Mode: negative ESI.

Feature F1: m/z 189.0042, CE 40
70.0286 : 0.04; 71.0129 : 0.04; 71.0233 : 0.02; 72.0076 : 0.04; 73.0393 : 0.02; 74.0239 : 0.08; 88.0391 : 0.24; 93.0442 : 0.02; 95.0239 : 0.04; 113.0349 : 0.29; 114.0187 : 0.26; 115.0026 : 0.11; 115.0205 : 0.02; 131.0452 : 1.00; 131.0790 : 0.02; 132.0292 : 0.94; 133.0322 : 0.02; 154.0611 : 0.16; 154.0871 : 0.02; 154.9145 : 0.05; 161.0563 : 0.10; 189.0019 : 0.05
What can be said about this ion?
Ion formula probably C6H5O7-. This spectrum alone may not be enough to confirm it. Much of the strong signal is not assigned to this ion. Elutes at 0.5 min.

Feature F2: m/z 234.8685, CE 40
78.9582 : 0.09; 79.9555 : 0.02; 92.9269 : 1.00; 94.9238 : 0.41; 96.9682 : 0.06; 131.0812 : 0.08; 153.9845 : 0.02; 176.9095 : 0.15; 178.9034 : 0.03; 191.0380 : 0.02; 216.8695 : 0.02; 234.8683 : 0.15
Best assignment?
Reads as inorganic or metal-containing ion. Elutes at 0.5 min.

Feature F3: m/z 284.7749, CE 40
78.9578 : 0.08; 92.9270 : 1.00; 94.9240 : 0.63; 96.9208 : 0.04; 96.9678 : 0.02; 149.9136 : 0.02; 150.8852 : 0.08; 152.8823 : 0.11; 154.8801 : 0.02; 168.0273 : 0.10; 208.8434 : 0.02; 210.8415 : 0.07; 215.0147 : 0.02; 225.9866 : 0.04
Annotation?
Reads as inorganic or metal-containing ion. Elutes at 0.5 min.

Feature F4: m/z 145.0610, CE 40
74.0236 : 0.01; 84.0443 : 0.03; 101.0708 : 0.01; 102.0550 : 1.00 C4H8NO2- loss of HNCO; 102.0785 : 0.01; 103.0585 : 0.04; 109.0397 : 0.03; 125.0345 : 0.01; 127.0504 : 0.08 C5H7N2O2- loss of H2O; 128.0344 : 0.61 C5H6NO3- loss of NH3; 129.0378 : 0.03; 145.0610 : 0.09 C5H9N2O3- precursor
Annotation?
Likely Glutamine, NC(=O)CCC(N)C(=O)O (C5H10N2O3, [M-H]-). Likely class: Carboxylic acids and derivatives. Elutes at 0.5 min.
Candidates for C5H10N2O3 [M-H]-, with the chance of each: Glutamine, NC(=O)CCC(N)C(=O)O: 0.83 | not listed: 0.17

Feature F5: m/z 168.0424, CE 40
78.9580 : 1.00 O3P- loss of C4H11NO; 94.9243 : 0.01; 100.0393 : 0.04; 168.0401 : 0.05 C4H11NO4P- precursor
Identity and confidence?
[M-H]- of C4H12NO4P; best candidate, uncertain: Demanyl phosphate, CN(C)CCOP(=O)(O)O. Likely class: Organic phosphoric acids and derivatives. Elutes at 0.5 min.
Candidates for C4H12NO4P [M-H]-, with the chance of each: Demanyl phosphate, CN(C)CCOP(=O)(O)O: 0.67 | not listed: 0.33

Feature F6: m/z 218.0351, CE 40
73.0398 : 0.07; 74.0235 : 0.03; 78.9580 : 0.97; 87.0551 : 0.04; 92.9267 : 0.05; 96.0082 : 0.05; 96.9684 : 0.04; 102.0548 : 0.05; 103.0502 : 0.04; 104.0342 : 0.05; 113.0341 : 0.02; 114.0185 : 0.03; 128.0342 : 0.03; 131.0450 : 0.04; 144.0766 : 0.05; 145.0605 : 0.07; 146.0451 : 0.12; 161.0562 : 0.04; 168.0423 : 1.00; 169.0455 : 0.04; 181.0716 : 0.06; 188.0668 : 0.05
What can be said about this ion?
Candidate ion formulas, none certain: C5H14ClNO4P-, score 0.39. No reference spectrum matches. Elutes at 0.5 min.

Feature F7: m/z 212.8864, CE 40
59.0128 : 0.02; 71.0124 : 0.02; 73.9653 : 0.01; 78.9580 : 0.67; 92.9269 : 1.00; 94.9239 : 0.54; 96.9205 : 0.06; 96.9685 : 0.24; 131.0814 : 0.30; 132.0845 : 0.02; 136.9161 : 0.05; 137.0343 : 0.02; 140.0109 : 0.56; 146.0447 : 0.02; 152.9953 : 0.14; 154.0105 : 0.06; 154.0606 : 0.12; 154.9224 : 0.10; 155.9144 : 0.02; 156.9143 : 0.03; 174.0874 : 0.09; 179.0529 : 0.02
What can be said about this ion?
Reads as inorganic or metal-containing ion. This scan alone may not settle the call. Elutes at 0.5 min.

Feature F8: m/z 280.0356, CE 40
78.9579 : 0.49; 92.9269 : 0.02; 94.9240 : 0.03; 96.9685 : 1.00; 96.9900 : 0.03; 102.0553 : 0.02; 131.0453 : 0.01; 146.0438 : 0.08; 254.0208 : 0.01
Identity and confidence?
Candidate ion formulas, none certain: C5H16NO8P2-, score 0.66. Assuming C5H16NO8P2-: assigned ions: 146.0438 C5H8NO4-, 96.9685 H2O4P-, 78.9579 O3P-. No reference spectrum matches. Elutes at 0.5 min.

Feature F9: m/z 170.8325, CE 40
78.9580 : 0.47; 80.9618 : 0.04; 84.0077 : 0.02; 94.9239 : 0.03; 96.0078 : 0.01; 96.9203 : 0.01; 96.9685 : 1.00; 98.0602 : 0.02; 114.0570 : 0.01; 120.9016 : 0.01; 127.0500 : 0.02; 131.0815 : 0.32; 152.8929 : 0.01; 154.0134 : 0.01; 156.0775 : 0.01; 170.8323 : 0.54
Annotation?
Reads as inorganic or metal-containing ion. The spectrum may be mixed. Elutes at 0.5 min.

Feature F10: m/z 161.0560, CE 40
58.0289 : 0.04; 74.0237 : 0.44 C2H4NO2- loss of C3H5NO2; 78.9578 : 0.03; 85.0396 : 0.04 C3H5N2O- loss of C2H4O3; 87.0552 : 0.24 C3H7N2O- loss of C2H2O3; 92.9270 : 0.06; 94.9229 : 0.04; 99.0557 : 0.03; 104.0343 : 0.37 C3H6NO3- loss of C2H3NO; 131.0225 : 0.04; 131.0452 : 1.00 C4H7N2O3- loss of CH2O; 132.0487 : 0.04; 161.0551 : 0.20 C5H9N2O4- precursor
Annotation?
[M-H]- of C5H10N2O4; a weak lead is Glycyl-serine, NCC(=O)NC(CO)C(=O)O or something close to it. Likely class: Carboxylic acids and derivatives. The spectrum may be mixed. Elutes at 0.5 min.
Candidates for C5H10N2O4 [M-H]-, with the chance of each: Glycyl-serine, NCC(=O)NC(CO)C(=O)O: 0.56 | Serylglycine, NC(CO)C(=O)NCC(=O)O: 0.08 | not listed: 0.36

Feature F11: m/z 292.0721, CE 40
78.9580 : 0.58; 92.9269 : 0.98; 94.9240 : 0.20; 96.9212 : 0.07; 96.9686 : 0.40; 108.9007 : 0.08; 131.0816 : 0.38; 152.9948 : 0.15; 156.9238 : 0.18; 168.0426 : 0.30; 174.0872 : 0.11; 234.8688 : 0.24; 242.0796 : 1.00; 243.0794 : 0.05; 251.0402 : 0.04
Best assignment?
Ion formula probably C8H20ClNO6P-. Elutes at 0.5 min.

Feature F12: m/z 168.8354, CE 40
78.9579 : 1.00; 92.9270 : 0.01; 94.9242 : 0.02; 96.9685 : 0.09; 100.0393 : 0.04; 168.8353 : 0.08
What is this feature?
Reads as inorganic or metal-containing ion. The spectrum may be mixed. Elutes at 0.5 min.

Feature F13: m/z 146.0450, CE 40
102.0549 : 1.00 C4H8NO2- loss of CO2; 103.0587 : 0.06; 128.0342 : 0.57 C5H6NO3- loss of H2O; 129.0376 : 0.04; 146.0448 : 0.39 C5H8NO4- precursor
Which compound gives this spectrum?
Likely glutamic acid, NC(CCC(=O)O)C(=O)O (C5H9NO4, [M-H]-). Likely class: Carboxylic acids and derivatives. Elutes at 0.5 min.
Candidates for C5H9NO4 [M-H]-, with the chance of each: glutamic acid, NC(CCC(=O)O)C(=O)O: 0.82 | not listed: 0.18

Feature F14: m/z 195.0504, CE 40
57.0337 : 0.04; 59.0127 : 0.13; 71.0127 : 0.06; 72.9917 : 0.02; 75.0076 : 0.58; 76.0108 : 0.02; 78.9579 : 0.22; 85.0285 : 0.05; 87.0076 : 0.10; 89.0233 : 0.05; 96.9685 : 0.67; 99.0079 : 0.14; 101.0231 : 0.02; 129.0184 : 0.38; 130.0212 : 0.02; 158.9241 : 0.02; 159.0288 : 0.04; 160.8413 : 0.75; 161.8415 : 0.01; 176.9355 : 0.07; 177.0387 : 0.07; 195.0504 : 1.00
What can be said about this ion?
[M-H]- of C6H12O7; a weak lead is Gluconic acid, O=C(O)C(O)C(O)C(O)C(O)CO or something close to it. Elutes at 0.5 min.

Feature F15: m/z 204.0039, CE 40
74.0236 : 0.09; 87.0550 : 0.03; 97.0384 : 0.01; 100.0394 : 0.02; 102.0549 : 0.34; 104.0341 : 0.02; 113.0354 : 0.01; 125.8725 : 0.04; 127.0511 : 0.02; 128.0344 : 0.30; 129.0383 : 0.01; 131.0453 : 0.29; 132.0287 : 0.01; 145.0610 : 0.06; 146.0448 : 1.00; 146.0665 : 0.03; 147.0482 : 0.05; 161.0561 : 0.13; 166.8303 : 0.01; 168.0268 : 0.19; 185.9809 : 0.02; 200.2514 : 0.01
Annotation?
Neutral losses: HCl to 168.0268. Formula: undetermined. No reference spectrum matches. Elutes at 0.5 min.

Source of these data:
Organism: Homo sapiens
MS platform: Thermo Orbitrap Exploris 120
Sample metadata: material: whole blood; method: negative ion mode, C18; chromatography: Reversed phase; ACQUITY UPLC BEH C18 (100 x 2.1mm,1.7um)
Data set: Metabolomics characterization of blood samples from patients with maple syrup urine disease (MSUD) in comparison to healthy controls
